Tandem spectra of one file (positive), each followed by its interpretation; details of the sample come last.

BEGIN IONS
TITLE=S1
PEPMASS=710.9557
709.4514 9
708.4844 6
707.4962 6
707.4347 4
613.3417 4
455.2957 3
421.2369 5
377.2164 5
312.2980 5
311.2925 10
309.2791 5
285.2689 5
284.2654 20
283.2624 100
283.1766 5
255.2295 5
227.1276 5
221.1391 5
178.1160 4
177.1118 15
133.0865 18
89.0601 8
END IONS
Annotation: Fragments with one fitting formula: 89.0601 C4H9O2+. Formula: undetermined. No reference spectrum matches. Retention time: 6.8 min.

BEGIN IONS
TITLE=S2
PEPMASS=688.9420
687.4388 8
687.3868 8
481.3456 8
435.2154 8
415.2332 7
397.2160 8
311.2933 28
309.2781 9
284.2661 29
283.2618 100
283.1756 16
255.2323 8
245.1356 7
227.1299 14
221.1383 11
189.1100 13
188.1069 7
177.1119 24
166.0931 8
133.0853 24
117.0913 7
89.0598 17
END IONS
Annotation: Fragments with one fitting formula: 89.0598 C4H9O2+. Formula: undetermined. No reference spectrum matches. Retention time: 6.9 min.

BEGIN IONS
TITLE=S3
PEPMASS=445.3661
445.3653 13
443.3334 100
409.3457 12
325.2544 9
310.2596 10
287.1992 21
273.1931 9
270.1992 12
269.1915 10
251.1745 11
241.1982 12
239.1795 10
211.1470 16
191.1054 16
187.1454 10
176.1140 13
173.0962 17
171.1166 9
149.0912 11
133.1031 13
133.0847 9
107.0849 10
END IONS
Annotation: Tentative composition C29H49O3+. This scan alone may not settle the call. Much of the strong signal is not assigned to this ion. Retention time: 6.5 min.

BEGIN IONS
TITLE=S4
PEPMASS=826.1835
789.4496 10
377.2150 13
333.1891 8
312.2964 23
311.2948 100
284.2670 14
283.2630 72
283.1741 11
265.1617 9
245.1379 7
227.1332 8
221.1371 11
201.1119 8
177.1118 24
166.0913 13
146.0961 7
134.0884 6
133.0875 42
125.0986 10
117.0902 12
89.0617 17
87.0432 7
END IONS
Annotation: Fragments with one fitting formula: 146.0961 C10H12N+, 87.0432 C4H7O2+. Formula: undetermined. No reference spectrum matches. Retention time: 6.9 min.

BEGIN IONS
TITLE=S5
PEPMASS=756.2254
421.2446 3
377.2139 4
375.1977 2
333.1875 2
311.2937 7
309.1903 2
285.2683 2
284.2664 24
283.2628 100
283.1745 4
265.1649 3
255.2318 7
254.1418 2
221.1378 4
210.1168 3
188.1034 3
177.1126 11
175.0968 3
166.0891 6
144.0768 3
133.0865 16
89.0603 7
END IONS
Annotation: Fragments with one fitting formula: 89.0603 C4H9O2+. Formula: undetermined. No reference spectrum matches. Retention time: 6.8 min.

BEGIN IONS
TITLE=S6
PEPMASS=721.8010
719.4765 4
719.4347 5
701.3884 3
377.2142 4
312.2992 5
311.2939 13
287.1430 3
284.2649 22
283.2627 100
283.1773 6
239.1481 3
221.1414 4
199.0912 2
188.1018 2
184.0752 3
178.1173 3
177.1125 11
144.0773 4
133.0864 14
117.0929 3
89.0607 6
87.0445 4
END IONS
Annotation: Fragments with one fitting formula: 89.0607 C4H9O2+. Formula: undetermined. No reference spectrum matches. Retention time: 7.0 min.

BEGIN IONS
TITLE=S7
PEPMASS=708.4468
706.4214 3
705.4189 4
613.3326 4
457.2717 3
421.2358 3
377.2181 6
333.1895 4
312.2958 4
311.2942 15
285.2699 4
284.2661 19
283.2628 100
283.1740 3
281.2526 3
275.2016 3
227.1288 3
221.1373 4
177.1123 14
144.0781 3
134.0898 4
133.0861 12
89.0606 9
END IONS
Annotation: Fragments with one fitting formula: 89.0606 C4H9O2+. Candidate ion formulas, none certain: C35H67NO11P+ 0.10. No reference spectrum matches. Retention time: 7.0 min.

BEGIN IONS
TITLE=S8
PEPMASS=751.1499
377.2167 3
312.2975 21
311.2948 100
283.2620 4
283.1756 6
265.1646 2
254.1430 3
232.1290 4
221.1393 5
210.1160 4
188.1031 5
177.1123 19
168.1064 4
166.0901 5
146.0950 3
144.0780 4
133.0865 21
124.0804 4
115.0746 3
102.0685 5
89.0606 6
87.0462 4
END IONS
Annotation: Fragments with one fitting formula: 89.0606 C4H9O2+. Candidate ion formulas, none certain: C23H37N4O20P2+ 0.09. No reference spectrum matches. Retention time: 7.0 min.

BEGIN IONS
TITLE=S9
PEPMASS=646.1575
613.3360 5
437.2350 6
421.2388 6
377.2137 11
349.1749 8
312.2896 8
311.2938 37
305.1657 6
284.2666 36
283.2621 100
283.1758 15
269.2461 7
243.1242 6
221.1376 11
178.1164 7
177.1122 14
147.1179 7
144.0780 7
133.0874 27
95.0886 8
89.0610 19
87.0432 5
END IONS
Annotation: Fragments with one fitting formula: 147.1179 C11H15+, 87.0432 C4H7O2+. Formula: undetermined. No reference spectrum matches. Retention time: 6.9 min.

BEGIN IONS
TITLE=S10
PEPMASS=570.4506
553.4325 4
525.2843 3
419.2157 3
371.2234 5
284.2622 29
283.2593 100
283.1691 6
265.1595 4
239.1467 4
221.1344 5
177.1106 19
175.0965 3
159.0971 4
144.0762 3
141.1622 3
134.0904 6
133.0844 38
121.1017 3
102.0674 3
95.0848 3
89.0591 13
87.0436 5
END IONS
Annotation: Fragments with one fitting formula: 89.0591 C4H9O2+, 87.0436 C4H7O2+. Formula: undetermined. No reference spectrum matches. Retention time: 6.6 min.

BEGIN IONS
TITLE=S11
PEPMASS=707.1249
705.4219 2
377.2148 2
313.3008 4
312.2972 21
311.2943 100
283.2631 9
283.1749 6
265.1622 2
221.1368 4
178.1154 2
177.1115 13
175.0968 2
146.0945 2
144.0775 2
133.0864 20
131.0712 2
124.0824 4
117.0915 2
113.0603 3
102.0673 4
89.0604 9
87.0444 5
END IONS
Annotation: Fragments with one fitting formula: 89.0604 C4H9O2+, 87.0444 C4H7O2+. Formula: undetermined. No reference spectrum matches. Retention time: 7.0 min.

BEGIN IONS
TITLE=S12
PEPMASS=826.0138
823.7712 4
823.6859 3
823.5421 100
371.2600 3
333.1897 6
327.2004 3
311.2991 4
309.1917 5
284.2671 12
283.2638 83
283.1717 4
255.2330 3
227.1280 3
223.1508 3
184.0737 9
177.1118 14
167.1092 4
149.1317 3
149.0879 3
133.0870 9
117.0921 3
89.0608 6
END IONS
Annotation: Fragments with one fitting formula: 89.0608 C4H9O2+. Formula: undetermined. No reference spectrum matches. Retention time: 6.8 min.

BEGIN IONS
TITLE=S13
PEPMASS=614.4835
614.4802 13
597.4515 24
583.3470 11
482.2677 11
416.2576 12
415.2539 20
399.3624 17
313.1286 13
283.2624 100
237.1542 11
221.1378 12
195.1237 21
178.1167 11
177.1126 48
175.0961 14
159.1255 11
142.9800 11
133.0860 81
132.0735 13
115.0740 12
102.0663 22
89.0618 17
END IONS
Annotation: Tentative composition C31H68NO10+. Class: Organooxygen compounds. Retention time: 6.6 min.
Fragment ions: 175.0961 = C8H15O4+ | 195.1237 = C8H19O5+ | 221.1378 = C10H21O5+ | 415.2539 = C18H39O10+ | 614.4802 = C31H68NO10+ (precursor)
Candidates for C31H64O10 [M+NH4]+, with the chance of each: CCCCCCCCCCCCCOCCOCCOCCOCCOCCOCCOCCOCCOCCO (0.22) | CC(C)CCCCCCCCCCOCCOCCOCCOCCOCCOCCOCCOCCOCCO (0.05) | CCCCCCCOCCOCCOCCOCCOCCOCCOCCOCCOCCOCCCCCC (0.04) | something else (0.69)

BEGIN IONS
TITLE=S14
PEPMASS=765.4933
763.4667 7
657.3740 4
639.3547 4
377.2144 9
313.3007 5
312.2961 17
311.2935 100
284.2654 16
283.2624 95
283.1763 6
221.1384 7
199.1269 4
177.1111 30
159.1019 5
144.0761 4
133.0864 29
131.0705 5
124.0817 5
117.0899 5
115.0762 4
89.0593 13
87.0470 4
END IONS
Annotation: Fragments with one fitting formula: 159.1019 C8H15O3+, 89.0593 C4H9O2+. Formula: undetermined. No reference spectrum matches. Retention time: 6.9 min.

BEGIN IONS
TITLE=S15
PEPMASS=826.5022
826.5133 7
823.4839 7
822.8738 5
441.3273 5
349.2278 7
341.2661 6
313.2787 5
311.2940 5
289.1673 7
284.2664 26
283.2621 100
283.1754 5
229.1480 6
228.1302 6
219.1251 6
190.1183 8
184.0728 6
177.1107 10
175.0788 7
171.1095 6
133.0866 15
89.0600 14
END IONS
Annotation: Fragments with one fitting formula: 89.0600 C4H9O2+. Formula: undetermined. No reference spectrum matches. Retention time: 6.6 min.

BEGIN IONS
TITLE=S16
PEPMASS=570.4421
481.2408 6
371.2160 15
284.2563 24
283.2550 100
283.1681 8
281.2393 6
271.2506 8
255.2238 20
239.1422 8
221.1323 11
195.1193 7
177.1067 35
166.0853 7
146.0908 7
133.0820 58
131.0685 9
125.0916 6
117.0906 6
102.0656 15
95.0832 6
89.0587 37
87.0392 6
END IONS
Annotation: Fragments with one fitting formula: 102.0656 C3H8N3O+, 89.0587 C4H9O2+. Formula: undetermined. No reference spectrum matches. Retention time: 6.7 min.

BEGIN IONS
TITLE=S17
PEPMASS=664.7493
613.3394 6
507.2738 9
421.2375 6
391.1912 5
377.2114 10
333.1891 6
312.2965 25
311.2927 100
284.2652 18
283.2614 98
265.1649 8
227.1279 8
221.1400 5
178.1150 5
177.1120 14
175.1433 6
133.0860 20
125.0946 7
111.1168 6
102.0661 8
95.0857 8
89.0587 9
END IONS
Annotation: Fragments with one fitting formula: 111.1168 C8H15+, 95.0857 C7H11+, 89.0587 C4H9O2+. Formula: undetermined. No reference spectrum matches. Retention time: 7.0 min.

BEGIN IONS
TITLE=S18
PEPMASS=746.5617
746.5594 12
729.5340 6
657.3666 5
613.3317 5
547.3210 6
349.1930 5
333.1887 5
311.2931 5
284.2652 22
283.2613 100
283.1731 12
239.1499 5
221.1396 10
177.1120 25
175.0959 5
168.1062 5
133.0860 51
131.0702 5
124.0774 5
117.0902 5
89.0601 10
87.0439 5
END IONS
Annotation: Composition C37H80NO13+; not identified further. Retention time: 6.6 min.

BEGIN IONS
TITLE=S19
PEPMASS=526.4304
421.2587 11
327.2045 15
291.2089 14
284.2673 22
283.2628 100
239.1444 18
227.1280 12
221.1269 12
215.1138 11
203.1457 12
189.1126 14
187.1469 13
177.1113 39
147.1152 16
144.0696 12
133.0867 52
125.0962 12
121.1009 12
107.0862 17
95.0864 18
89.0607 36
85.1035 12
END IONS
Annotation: C27H60NO8+; most likely C27H56O8 as [M+NH4]+. No structure assigned. This scan alone may not settle the call. Retention time: 6.6 min.
Fragment ions: 95.0864 = C7H11+ | 107.0862 = C8H11+ | 121.1009 = C9H13+ | 125.0962 = C8H13O+ | 189.1126 = C9H17O4+ | 227.1280 = C12H19O4+
Candidates for C27H56O8 [M+NH4]+, with the chance of each: CCCCCCCCCCCCCOCCOCCOCCOCCOCCOCCOCCO (0.19) | CC(C)CCCCCCCCCCOCCOCCOCCOCCOCCOCCOCCO (0.12) | something else (0.69)

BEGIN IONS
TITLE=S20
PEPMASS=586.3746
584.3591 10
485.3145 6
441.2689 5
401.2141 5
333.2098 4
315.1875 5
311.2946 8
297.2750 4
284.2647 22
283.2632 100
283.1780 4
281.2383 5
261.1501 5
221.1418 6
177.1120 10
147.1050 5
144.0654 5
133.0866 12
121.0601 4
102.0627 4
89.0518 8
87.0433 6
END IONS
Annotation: Fragments with one fitting formula: 87.0433 C4H7O2+. Formula: undetermined. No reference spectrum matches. Retention time: 6.9 min.

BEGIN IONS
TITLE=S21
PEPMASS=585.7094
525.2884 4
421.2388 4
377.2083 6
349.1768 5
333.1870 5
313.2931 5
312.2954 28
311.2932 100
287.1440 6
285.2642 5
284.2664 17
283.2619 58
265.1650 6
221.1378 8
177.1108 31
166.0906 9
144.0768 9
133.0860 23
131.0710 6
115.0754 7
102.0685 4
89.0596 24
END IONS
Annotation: Fragments with one fitting formula: 131.0710 C6H11O3+, 89.0596 C4H9O2+. Formula: undetermined. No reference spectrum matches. Retention time: 7.1 min.

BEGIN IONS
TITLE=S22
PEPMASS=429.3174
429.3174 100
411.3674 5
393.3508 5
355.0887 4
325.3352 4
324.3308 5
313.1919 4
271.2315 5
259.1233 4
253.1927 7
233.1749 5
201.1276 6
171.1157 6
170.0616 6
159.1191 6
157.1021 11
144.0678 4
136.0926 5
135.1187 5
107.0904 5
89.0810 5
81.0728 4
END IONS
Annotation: Tentative composition C22H46NaO6+. Another ion of the same compound would help confirm this. Retention time: 6.6 min.

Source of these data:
Organism: Homo sapiens
Mass spectrometer: maXis
Sample: side: Right; method: reverse phase C18, ESI positive, maXis Impact HD; extract: methanol 100%; material: face skin swab; treatment: immunosuppressant therapy after organ transplant; time: lab visit; clinical group: transplant recipients, chronic illness
Data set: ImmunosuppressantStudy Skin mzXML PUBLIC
